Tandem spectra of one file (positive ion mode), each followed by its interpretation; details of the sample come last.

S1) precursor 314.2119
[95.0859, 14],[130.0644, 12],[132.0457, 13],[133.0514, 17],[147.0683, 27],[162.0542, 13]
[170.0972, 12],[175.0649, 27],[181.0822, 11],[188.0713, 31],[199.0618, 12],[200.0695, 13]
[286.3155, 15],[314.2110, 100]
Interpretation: Likely formula C20H27NO2 ([M+H]+, ion C20H28NO2+). It comes off at 20.2 min.

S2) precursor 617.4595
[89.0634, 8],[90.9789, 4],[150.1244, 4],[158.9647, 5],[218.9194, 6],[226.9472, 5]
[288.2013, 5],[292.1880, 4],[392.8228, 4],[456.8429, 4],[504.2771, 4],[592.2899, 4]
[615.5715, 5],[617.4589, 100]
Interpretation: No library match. No confident formula. By mass alone: 150.1244 C5H16N3O2+. It comes off at 20.2 min.

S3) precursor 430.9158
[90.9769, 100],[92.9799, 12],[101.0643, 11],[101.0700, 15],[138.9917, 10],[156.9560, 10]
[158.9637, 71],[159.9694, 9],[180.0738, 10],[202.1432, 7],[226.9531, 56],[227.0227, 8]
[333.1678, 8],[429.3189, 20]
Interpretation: Likely salt cluster ion: C6H6O12Na7+. Confidence 0.84. It comes off at 20.2 min.

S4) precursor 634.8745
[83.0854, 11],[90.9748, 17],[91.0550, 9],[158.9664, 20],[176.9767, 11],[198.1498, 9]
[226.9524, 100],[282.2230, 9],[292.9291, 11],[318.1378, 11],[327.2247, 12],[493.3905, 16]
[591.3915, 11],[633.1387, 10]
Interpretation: Likely inorganic or metal-containing ion. A better scan would help confirm this. Confidence 0.78. It comes off at 20.2 min.

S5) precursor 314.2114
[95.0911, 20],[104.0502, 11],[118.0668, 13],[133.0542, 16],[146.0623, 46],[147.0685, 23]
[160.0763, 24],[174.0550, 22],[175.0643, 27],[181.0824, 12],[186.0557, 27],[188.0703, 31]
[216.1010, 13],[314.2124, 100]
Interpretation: Likely formula C20H27NO2 ([M+H]+, ion C20H28NO2+). It comes off at 20.2 min.

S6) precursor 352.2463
[61.0101, 18],[69.0688, 10],[80.9476, 21],[81.0181, 100] = CH5O4+,[94.0265, 32] = C3H5NNaO+,[99.0639, 10]
[113.0786, 11],[123.0676, 10],[129.0729, 13],[150.0906, 16],[165.1130, 12] = C7H17O4+,[177.0885, 10] = C9H14NaO2+
[194.1154, 50] = C9H17NNaO2+,[211.0898, 10]
Interpretation: Likely formula C18H35NO4 ([M+Na]+, ion C18H35NNaO4+). A better scan would help confirm this. Confidence 0.71. It comes off at 20.2 min.
Candidates for C18H35NO4 [M+Na]+, with the chance of each: 11% CCCCCCCCC1OOC(CCCCCCCC(N)=O)O1 (in silico); 89% not listed

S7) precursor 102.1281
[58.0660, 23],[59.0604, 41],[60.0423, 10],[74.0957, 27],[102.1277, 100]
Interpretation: Composition C6H16N+; not identified further. A better scan would help confirm this. It comes off at 20.2 min.

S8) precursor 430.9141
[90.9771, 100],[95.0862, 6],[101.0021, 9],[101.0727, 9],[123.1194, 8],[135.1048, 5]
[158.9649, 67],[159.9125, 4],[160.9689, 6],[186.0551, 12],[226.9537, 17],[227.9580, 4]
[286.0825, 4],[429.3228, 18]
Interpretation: Likely salt cluster ion: C6H6O12Na7+. Confidence 0.84. It comes off at 20.2 min.

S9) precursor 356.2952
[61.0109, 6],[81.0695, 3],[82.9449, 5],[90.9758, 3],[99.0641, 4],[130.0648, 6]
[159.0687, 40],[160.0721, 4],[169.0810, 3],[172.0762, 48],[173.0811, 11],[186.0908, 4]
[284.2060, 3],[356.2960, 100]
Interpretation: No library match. Candidate ion formulas, none certain: C24H38NO+ (score 0.79, explains 44%). If right, neutral C24H37NO, [M+H]+. Assuming C24H38NO+: fragment formulas: 186.0908 C12H12NO+, 172.0762 C11H10NO+, 130.0648 C9H8N+, 81.0695 C6H9+. It comes off at 20.2 min.

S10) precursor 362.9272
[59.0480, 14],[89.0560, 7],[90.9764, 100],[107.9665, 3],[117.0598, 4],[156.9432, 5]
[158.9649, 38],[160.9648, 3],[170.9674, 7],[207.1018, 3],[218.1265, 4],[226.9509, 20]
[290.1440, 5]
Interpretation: Likely salt cluster ion: C5H5O10Na6+. Confidence 0.94. It comes off at 20.2 min.

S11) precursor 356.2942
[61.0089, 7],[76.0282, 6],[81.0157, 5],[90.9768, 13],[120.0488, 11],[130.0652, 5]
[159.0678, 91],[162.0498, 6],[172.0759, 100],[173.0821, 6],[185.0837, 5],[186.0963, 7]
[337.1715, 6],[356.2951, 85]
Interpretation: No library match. Candidate ion formulas, none certain: C24H38NO+ (score 0.19, explains 38%). By mass alone: 130.0652 C9H8N+. It comes off at 20.2 min.

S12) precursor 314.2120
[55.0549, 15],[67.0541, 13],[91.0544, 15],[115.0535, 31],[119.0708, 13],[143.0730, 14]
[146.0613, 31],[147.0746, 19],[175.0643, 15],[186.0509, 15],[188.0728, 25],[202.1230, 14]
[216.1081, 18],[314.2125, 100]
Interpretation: Composition C20H28NO2+; not identified further. A better scan would help confirm this. It comes off at 20.2 min.

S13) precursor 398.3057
[55.0541, 10] = C4H7+,[92.0613, 5] = C7H8+•,[158.0606, 22] = C10H8NO+,[159.0676, 31] = C10H9NO+•,[160.0730, 7],[172.0755, 15] = C11H10NO+
[173.0780, 5],[175.0661, 8],[186.0914, 22] = C12H12NO+,[187.0938, 6],[188.0703, 8] = C11H10NO2+,[198.1275, 5] = C14H16N+
[320.1762, 5],[398.3050, 100] = C26H40NO2+ precursor
Interpretation: Ion formula probably C26H40NO2+. Confidence 0.82. It comes off at 20.3 min.

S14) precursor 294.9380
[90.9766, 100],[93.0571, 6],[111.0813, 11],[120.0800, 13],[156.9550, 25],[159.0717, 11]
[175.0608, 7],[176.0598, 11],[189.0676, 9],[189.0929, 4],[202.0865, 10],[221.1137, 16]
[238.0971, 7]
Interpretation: Likely salt cluster ion: C4O4F6Na3+. A better scan would help confirm this. Confidence 0.93. It comes off at 20.2 min.

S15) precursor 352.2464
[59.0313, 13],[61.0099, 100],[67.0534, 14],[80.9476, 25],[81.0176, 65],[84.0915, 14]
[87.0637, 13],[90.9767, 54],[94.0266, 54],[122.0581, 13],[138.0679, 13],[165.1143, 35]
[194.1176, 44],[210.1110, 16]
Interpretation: Ion formula probably C18H35NNaO4+. A better scan would help confirm this. Some main peaks are unassigned, so the spectrum may be mixed. It comes off at 20.2 min.

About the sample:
Species: Pseudomonas aeruginosa
Acquired on: timsTOF Pro
Preparation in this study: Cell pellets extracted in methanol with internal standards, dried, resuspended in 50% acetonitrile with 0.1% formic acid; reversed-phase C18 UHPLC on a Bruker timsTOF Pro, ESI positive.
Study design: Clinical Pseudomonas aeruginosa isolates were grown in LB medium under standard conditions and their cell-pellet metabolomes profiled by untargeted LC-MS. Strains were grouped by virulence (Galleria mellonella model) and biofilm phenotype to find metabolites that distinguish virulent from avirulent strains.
Extract: methanol
Method: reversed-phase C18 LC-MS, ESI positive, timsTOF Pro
Material: bacterial cell pellet
Medium: LB medium
Strain: isolate MHH16563
Time: grown to OD600 about 2
Title: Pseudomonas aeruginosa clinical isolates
